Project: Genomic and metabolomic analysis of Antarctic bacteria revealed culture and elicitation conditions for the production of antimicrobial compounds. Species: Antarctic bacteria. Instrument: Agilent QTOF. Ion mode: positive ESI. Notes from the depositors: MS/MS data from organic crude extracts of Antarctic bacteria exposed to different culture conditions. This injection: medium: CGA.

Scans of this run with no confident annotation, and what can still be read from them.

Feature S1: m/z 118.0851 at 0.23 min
58.065 100 "C3H8N+ (C2H4O2 lost)", 53.937 18, 73.940 17, 55.933 11
63.942 11, 56.047 10, 72.941 8, 52.017 7 "C3H2N+ (C2H10O2 lost)"
What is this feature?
Composition C5H12NO2+; not identified further. A better scan would help confirm this. Estimated probability 0.97.

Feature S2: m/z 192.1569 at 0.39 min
77.038 100 "C6H5+", 51.022 86 "C4H3+", 58.065 29 "C3H8N+", 107.048 25
89.038 24, 52.030 23, 78.033 14, 55.017 13 "C3H3O+"
80.057 12, 65.038 10 "C5H5+", 54.034 10 "C3H4N+", 93.060 9
71.947 9, 62.015 8, 103.023 7, 56.049 6 "C3H6N+"
64.030 6, 131.060 6, 91.052 6 "C7H7+", 57.035 5
79.050 5, 77.101 5, 59.047 4 "C3H7O+"
Which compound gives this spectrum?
Tentative composition C9H22NO3+. A better scan would help confirm this. Estimated probability 0.60.
Structure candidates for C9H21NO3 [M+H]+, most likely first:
Triisopropanolamine, CC(O)CN(CC(C)O)CC(C)O (0.12)
other (0.88)

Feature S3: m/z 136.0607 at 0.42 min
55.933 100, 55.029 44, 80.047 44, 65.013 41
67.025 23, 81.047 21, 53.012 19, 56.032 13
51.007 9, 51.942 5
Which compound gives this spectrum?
Composition C5H6N5+; not identified further. A better scan would help confirm this. Some main peaks are unassigned, so the spectrum may be mixed.

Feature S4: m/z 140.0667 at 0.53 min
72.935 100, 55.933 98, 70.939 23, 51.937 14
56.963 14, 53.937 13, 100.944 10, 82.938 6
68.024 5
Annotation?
Tentative composition C5H11NNaO2+. This ion alone may not settle the call. Some main peaks are unassigned, so the spectrum may be mixed.

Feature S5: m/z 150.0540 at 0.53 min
51.022 100 "C4H3+ (C4H5NO2 lost)", 63.022 50 "C5H3+ (C3H5NO2 lost)", 67.040 46, 65.012 43
50.016 32, 80.049 31 "C5H6N+ (C3H2O2 lost)", 65.038 27 "C5H5+ (C3H3NO2 lost)", 54.033 26 "C3H4N+ (C5H4O2 lost)"
66.021 25, 52.023 25, 53.037 22 "C4H5+ (C4H3NO2 lost)", 67.028 16
53.000 16, 77.036 14, 56.965 13, 88.934 13
53.012 12, 55.029 10, 85.926 10, 79.015 10
51.939 10, 91.014 9, 55.933 7, 78.032 6 "C5H4N+ (C3H4O2 lost)"
64.024 5
Annotation?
Likely formula C8H7NO2 ([M+H]+, ion C8H8NO2+). Estimated probability 0.84.

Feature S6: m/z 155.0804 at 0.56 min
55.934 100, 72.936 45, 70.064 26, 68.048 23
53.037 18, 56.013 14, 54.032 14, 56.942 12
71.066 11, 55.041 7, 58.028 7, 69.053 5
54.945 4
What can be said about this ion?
Composition C7H11N2O2+; not identified further. A better scan would help confirm this. Some main peaks are unassigned, so the spectrum may be mixed.

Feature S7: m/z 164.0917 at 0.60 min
66.020 100, 67.027 48 "C3H3N2+ (C4H7N3 lost)", 52.016 32, 81.959 28
94.036 27, 54.019 24, 107.030 24, 65.012 22 "C3HN2+ (C4H9N3 lost)"
77.011 21, 56.962 21, 93.032 20, 52.004 19
80.024 19 "C3H2N3+ (C4H8N2 lost)", 69.044 11 "C3H5N2+ (C4H5N3 lost)", 53.026 11, 76.005 8
55.934 7, 68.035 7, 71.059 6 "C3H7N2+ (C4H3N3 lost)", 78.023 6
Which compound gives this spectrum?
Likely formula C7H9N5 ([M+H]+, ion C7H10N5+). Estimated probability 0.76.
Structure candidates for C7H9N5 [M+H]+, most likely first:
6-dimethylaminopurine, CN(C)c1ncnc2nc[nH]c12 (0.39)
other (0.61)

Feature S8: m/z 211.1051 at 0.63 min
68.048 100 "C4H6N+", 70.064 78 "C4H8N+", 69.051 49, 60.983 32
56.962 31, 69.957 30, 81.958 30, 55.931 25
84.045 17 "C4H6NO+", 58.066 14 "C3H8N+", 70.029 14 "C3H4NO+", 98.054 12
53.037 9 "C4H5+", 95.061 8 "C5H7N2+", 56.941 7
Identity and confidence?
Tentative composition C10H15N2O3+. A better scan would help confirm this. Estimated probability 0.75.

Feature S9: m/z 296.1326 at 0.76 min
120.040 100, 121.049 58, 119.034 45, 93.030 43
122.056 36, 94.039 32 "C4H4N3+", 164.093 31 "C7H10N5+", 149.066 27
71.011 25, 180.913 24, 92.022 22 "C4H2N3+", 66.022 21
107.033 20 "C3H7O4+", 93.045 18 "C5H5N2+", 108.046 15 "C6H6NO+", 96.057 15
79.032 13, 95.057 12, 56.960 11, 82.063 11 "C5H8N+"
144.861 11, 73.016 11, 148.061 10, 123.061 10
69.037 9, 94.066 9 "C6H8N+", 55.017 8 "C3H3O+", 72.062 8
111.904 7, 167.068 6, 67.030 6 "C3H3N2+", 57.032 6
138.018 5 "C6H4NO3+", 165.093 5, 67.054 5 "C5H7+", 80.033 4
What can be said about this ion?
[M+H]+ of C12H17N5O4, probably N6,N6-Dimethyladenosine, CN(C)c1ncnc2c1ncn2C1OC(CO)C(O)C1O. Estimated probability 0.79.
Structure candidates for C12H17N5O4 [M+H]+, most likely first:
N6,N6-Dimethyladenosine, CN(C)c1ncnc2c1ncn2C1OC(CO)C(O)C1O (0.79)
other (0.21)

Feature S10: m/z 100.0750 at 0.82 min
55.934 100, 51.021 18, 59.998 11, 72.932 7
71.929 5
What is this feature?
Composition C5H10NO+; not identified further. A better scan would help confirm this. Some main peaks are unassigned, so the spectrum may be mixed.

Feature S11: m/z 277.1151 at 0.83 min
77.039 100 "C6H5+", 107.047 45 "C7H7O+", 68.049 38 "C4H6N+", 91.055 32 "C7H7+"
56.048 21 "C3H6N+", 84.040 12, 112.910 10, 78.040 8
79.056 7, 86.057 7, 94.038 6, 144.078 6
127.894 5, 57.024 5, 90.922 5, 120.078 4
88.057 4, 103.053 4 "C8H7+"
Which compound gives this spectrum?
[M+H]+ of C14H16N2O4; a weak lead is cyclo(3-Hydroxy-Pro-Tyr), O=C1NC(Cc2ccc(O)cc2)C(=O)N2CC(O)CC12 or something close to it. Likely class: Carboxylic acids and derivatives. Estimated probability 0.60.
Structure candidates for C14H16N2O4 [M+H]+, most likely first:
cyclo(3-Hydroxy-Pro-Tyr), O=C1NC(Cc2ccc(O)cc2)C(=O)N2CC(O)CC12 (0.60)
other (0.40)

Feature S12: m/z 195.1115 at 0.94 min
70.064 100 "C4H8N+", 71.069 23, 91.052 21, 98.056 19
92.978 14, 56.045 12, 53.039 10 "C4H5+", 71.046 9
68.047 8, 70.028 5 "C3H4NO+"
Best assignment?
[M+H]+ of C10H14N2O2; a weak lead is O=C1C2CCCN2C(=O)C2CCCN12 or something close to it. A better scan would help confirm this. Estimated probability 0.69.
Structure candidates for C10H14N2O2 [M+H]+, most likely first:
O=C1C2CCCN2C(=O)C2CCCN12 (0.69)
C=CCC1NC(=O)C2CCCN2C1=O (0.04)
other (0.27)

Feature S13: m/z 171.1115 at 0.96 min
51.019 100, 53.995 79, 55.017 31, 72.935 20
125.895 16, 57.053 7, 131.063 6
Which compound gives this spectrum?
Tentative composition C8H15N2O2+. Some main peaks are unassigned, so the spectrum may be mixed.

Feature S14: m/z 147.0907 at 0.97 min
51.023 100 "C4H3+ (C5H8N2 lost)", 77.039 50 "C6H5+ phenyl", 65.038 26 "C5H5+ (C4H6N2 lost)", 89.037 24 "C7H5+ (C2H6N2 lost)"
131.056 23, 104.050 19 "C7H6N+ (C2H5N lost)", 52.026 18, 50.016 18
76.030 14, 105.043 11 "C6H5N2+ (C3H6 lost)", 53.037 11 "C4H5+ (C5H6N2 lost)", 78.042 11
62.015 9, 63.021 8 "C5H3+ (C4H8N2 lost)", 88.032 5, 75.020 5
56.934 5, 54.036 4, 66.036 4, 55.933 4
114.033 4
What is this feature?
[M+H]+ of C9H10N2, probably Dimethylbenzimidazole, Cc1cc2nc[nH]c2cc1C. Estimated probability 0.71.
Structure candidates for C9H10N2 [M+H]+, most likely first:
Dimethylbenzimidazole, Cc1cc2nc[nH]c2cc1C (0.71)
other (0.29)

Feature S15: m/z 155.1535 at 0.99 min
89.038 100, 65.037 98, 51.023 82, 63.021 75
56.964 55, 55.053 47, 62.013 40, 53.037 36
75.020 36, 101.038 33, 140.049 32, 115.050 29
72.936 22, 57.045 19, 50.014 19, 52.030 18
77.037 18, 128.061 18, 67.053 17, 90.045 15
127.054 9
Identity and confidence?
Tentative composition C9H19N2+. Some main peaks are unassigned, so the spectrum may be mixed.

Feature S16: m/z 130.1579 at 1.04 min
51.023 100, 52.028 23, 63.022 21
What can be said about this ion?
Composition C8H20N+; not identified further. A better scan would help confirm this.
